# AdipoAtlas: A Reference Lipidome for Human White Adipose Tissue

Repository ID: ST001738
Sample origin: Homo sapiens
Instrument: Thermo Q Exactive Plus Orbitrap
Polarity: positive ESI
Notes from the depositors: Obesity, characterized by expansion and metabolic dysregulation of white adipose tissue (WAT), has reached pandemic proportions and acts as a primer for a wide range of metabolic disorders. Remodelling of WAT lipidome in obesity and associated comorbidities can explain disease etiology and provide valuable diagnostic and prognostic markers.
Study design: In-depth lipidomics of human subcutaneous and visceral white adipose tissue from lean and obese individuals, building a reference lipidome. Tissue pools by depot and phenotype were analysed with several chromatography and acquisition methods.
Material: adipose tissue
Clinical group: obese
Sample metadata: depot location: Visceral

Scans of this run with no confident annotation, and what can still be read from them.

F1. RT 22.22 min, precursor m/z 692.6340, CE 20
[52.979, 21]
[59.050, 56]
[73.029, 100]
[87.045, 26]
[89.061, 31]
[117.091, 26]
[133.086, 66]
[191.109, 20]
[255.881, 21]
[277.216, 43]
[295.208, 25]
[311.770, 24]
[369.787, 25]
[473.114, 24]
Ion C47H82NO2+, likely [M+NH4]+ of C47H78O2; structure open. Estimated probability 0.70.
Assigned peaks: 59.050 C3H7O+ | 73.029 C3H5O2+ | 87.045 C4H7O2+ | 117.091 C6H13O2+ | 191.109 C12H15O2+ | 277.216 C18H29O2+ | 295.208 C21H27O+

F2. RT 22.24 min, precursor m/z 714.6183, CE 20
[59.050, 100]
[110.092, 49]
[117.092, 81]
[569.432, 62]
Tentative composition C47H81NNaO2+. Another ion of the same compound would help confirm this. Estimated probability 0.66.
Assigned peaks: 59.050 C3H7O+ | 117.092 C6H13O2+

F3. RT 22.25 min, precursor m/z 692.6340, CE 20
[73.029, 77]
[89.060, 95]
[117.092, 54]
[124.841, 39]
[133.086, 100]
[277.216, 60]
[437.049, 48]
Tentative composition C47H82NO2+. This scan alone may not settle the call. Estimated probability 0.69.
Assigned peaks: 73.029 C3H5O2+ | 117.092 C6H13O2+ | 277.216 C18H29O2+
